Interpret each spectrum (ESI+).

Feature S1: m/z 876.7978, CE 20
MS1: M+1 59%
603.538;999 C39H71O4+
575.505;976 C37H67O4+
579.522;546
604.537;532
603.491;379
576.501;290 C36H66NO4+
579.549;278
580.525;237
577.517;142 C37H69O4+
263.239;131 C18H31O+
606.500;118
123.117;106 C9H15+
547.484;100
581.539;97
576.531;94 C37H70NO3+
575.463;86
239.244;79
605.541;73
The ion is C55H106NO6+. Likely class: Glycerolipids. A better scan would help confirm this. (p = 0.97). Retention time: 9.0 min.

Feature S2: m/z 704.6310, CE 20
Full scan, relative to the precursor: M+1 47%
409.382;999 C30H49+
191.180;473 C14H23+
109.099;388
135.118;346 C10H15+
219.192;301
203.180;297 C15H23+
111.123;291
409.362;286
109.109;223
177.161;216
410.389;202
147.118;197 C11H15+
217.201;194
257.212;170
121.104;142
205.201;140
203.162;139
327.299;137
Likely formula C48H78O2 ([M+NH4]+, ion C48H82NO2+). A better scan would help confirm this. (p = 0.77). Retention time: 8.8 min.
Chance of each structure for C48H78O2 [M+NH4]+: CCC=CCC=CCC=CCC=CCCCCCC(=O)OC1CCC2(C)C(=CCC3C2CCC2(C)C(C(C)CCC(CC)C(C)C)CCC32)C1: 0.30 | something else: 0.70

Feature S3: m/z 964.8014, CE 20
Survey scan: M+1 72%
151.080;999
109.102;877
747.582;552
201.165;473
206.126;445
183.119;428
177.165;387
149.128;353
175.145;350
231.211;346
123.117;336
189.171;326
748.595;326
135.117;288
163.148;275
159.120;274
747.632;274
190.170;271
Low-mass fragments fit 109.102 C8H13+. No formula scored well. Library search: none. Retention time: 8.8 min.

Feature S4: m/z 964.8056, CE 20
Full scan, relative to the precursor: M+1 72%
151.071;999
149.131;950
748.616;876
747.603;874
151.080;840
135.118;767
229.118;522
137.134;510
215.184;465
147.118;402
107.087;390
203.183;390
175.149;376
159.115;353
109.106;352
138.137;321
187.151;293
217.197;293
Low-mass fragments fit 135.118 C10H15+, 107.087 C8H11+. No formula scored well. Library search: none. Retention time: 8.8 min.

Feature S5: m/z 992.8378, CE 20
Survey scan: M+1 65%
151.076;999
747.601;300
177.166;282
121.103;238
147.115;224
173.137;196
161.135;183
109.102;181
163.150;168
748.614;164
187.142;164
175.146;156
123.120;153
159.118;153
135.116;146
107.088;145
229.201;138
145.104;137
Low-mass fragments fit 109.102 C8H13+. No formula scored well. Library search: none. Retention time: 9.3 min.

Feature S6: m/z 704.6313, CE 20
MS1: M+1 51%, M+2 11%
409.384;999 C30H49+
203.179;730 C15H23+
191.181;483 C14H23+
229.195;314 C17H25+
109.105;295
163.150;232 C12H19+
149.134;224 C11H17+
189.168;206
410.392;200
161.135;200
147.115;187 C11H15+
123.115;173 C9H15+
205.198;172
177.160;169
219.216;155
299.271;147 C22H35+
285.272;144
135.119;141 C10H15+
Tentative composition C48H82NO2+. (p = 0.55). Retention time: 8.8 min.

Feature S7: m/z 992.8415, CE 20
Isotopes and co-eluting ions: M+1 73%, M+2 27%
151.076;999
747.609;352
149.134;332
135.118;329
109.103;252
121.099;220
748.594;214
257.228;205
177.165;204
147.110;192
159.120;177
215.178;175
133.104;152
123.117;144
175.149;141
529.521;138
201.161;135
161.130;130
Low-mass fragments fit 149.134 C11H17+, 135.118 C10H15+. No formula scored well. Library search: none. Retention time: 9.3 min.

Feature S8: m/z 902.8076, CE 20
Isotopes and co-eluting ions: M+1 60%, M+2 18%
607.560;999 C39H75O4+
601.505;875
601.533;791
602.522;711
608.567;664 C38H74NO4+
885.832;542
902.810;504 C57H108NO6+ precursor
261.224;405 C18H29O+
573.465;357
573.492;348 C37H65O4+
630.546;286 C40H72NO4+
109.101;220 C8H13+
602.491;209
317.236;204
869.774;186
609.578;166 C39H77O4+
629.530;155
199.150;147 C15H19+
The ion is C57H108NO6+. Likely class: Glycerolipids. A better scan would help confirm this. (p = 0.93). Retention time: 9.1 min.

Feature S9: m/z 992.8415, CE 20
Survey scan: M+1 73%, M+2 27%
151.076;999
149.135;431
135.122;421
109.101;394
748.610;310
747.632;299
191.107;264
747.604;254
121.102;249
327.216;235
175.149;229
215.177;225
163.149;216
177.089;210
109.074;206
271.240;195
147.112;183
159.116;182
Low-mass fragments fit 163.149 C12H19+. No formula scored well. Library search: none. Retention time: 9.3 min.

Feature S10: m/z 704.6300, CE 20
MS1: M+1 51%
409.395;999
245.215;672
217.200;398
410.380;378 C29H48N+
409.367;372
125.141;283
163.151;276
121.105;256
191.185;236
177.167;234
109.109;218
149.134;208 C11H17+
161.134;188 C12H17+
109.098;182
107.089;170
231.209;168 C17H27+
137.138;166
133.102;162 C10H13+
Tentative composition C48H82NO2+. A better scan would help confirm this. (p = 0.79). Retention time: 8.7 min.

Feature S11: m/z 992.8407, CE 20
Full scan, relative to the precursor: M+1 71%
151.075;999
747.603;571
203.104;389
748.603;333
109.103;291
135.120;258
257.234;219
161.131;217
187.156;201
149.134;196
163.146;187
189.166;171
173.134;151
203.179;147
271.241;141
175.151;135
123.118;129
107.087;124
Low-mass fragments fit 149.134 C11H17+, 123.118 C9H15+, 109.103 C8H13+, 107.087 C8H11+. No formula scored well. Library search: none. Retention time: 9.3 min.

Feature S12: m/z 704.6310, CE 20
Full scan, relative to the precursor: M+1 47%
409.374;999
409.393;760
191.180;681 C14H23+
217.203;664
109.103;638 C8H13+
203.173;555
410.386;509
149.135;484
205.198;423
121.103;390
107.091;366
299.282;242
135.119;210
231.207;209
159.112;207
163.148;195 C12H19+
177.168;189
204.184;184
The ion is C48H82NO2+. A better scan would help confirm this. (p = 0.91). Retention time: 8.8 min.

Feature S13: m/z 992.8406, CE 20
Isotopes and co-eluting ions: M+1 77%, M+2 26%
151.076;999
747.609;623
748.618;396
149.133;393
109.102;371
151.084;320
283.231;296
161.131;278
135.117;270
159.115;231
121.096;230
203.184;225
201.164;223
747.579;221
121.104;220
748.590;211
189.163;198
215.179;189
Low-mass fragments fit 149.133 C11H17+, 135.117 C10H15+, 109.102 C8H13+. No formula scored well. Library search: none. Retention time: 9.3 min.

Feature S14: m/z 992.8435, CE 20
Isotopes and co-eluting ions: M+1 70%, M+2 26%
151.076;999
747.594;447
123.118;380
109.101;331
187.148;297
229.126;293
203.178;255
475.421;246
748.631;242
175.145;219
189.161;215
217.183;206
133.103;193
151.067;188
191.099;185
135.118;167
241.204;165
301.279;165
Low-mass fragments fit 135.118 C10H15+, 123.118 C9H15+. No formula scored well. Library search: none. Retention time: 9.2 min.

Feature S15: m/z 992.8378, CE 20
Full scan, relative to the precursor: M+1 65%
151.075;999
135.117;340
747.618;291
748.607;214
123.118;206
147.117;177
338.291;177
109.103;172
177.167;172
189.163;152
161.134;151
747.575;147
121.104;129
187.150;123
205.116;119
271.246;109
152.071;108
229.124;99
Low-mass fragments fit 123.118 C9H15+. No formula scored well. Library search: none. Retention time: 9.3 min.

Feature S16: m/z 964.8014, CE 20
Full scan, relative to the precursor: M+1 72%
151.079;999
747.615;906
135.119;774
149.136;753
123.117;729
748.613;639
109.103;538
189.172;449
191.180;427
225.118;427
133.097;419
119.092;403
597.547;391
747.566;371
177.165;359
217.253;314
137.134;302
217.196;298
Low-mass fragments fit 137.134 C10H17+, 109.103 C8H13+. No formula scored well. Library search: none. Retention time: 8.8 min.

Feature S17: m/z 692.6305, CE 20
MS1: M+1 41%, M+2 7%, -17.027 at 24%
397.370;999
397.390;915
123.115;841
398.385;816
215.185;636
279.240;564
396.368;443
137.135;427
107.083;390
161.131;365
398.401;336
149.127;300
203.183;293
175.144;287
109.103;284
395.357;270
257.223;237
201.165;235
Tentative composition C47H82NO2+. Some main peaks are unassigned, so the spectrum may be mixed. Retention time: 9.0 min.

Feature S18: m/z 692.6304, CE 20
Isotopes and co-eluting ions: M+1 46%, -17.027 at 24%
397.388;999
395.362;562
161.134;374 C12H17+
149.134;366 C11H17+
398.395;330 C25H52NO2+
279.232;290 C18H31O2+
313.292;277 C23H37+
109.102;257 C8H13+
175.152;234
217.190;230
189.161;213
396.366;189
135.122;160
123.124;154
395.387;152 C26H51O2+
163.148;146 C12H19+
642.339;131
287.266;129
Tentative composition C47H82NO2+. Likely class: Steroids and steroid derivatives. (p = 0.80). Retention time: 9.0 min.

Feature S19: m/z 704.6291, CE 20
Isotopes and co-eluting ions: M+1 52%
409.387;999 C30H49+
203.180;614 C15H23+
204.174;575 C14H22N+
135.113;510
149.134;504 C11H17+
191.186;504
217.202;499
409.369;483
189.167;393
163.144;379
163.156;363
177.163;353 C13H21+
121.105;316
135.123;280
327.297;280
107.084;255 C8H11+
147.127;252
410.386;247
The ion is C48H82NO2+. A better scan would help confirm this. (p = 0.91). Retention time: 8.8 min.

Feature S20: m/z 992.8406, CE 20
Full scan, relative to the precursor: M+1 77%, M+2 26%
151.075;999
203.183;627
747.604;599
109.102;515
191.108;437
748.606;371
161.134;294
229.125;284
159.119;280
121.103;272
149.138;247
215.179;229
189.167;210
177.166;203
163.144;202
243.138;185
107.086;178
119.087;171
Low-mass fragments fit 149.138 C5H17N4O+, 109.102 C8H13+. No formula scored well. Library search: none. Retention time: 9.3 min.

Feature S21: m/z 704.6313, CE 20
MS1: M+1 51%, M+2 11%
409.381;999 C30H49+
109.102;678 C8H13+
231.199;429
217.197;423 C16H25+
135.117;358 C10H15+
123.119;307
285.259;307 C21H33+
191.184;299
149.135;293
431.293;225
189.158;216
410.372;208
164.156;180
175.150;175 C13H19+
121.105;163
409.346;159 C29H45O+
189.169;150
107.087;134 C8H11+
The ion is C48H82NO2+. A better scan would help confirm this. (p = 0.91). Retention time: 8.8 min.

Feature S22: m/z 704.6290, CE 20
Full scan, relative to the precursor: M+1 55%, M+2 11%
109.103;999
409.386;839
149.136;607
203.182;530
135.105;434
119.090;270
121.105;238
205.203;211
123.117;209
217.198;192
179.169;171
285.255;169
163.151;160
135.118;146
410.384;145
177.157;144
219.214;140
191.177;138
The ion is C48H82NO2+. A better scan would help confirm this. Some main peaks are unassigned, so the spectrum may be mixed. Retention time: 8.8 min.

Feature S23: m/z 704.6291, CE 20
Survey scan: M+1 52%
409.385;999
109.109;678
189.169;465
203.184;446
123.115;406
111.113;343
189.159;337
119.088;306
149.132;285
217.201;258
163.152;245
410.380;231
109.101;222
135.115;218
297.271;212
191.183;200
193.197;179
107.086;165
Tentative composition C48H82NO2+. Some main peaks are unassigned, so the spectrum may be mixed. Retention time: 8.8 min.

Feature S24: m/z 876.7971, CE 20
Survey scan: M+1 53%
579.530;999 C37H71O4+
603.533;843 C39H71O4+
575.514;788
577.499;610
577.531;498
575.481;390
580.535;331
576.500;315 C36H66NO4+
604.548;310 C35H74NO6+
578.521;300 C36H68NO4+
876.801;273 C55H106NO6+ precursor
604.512;225
604.479;119
239.235;92 C16H31O+
605.533;85
109.104;75
265.252;67 C18H33O+
121.100;64
Tentative composition C55H106NO6+. Likely class: Glycerolipids. (p = 0.88). Retention time: 8.9 min.

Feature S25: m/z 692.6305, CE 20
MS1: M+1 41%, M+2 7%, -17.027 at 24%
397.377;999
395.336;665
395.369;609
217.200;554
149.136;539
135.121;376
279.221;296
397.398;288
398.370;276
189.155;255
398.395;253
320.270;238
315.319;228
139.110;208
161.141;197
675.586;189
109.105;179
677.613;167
The ion is C47H82NO2+. A better scan would help confirm this. Some main peaks are unassigned, so the spectrum may be mixed. Retention time: 9.0 min.

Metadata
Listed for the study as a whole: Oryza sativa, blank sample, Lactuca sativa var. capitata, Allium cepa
MS platform: Waters Xevo G2 Q-Tof
Sample metadata: growth med: soil (promix and vermiculite); cultivar: Samuki shirouri; organism: Cucumis melo
Project: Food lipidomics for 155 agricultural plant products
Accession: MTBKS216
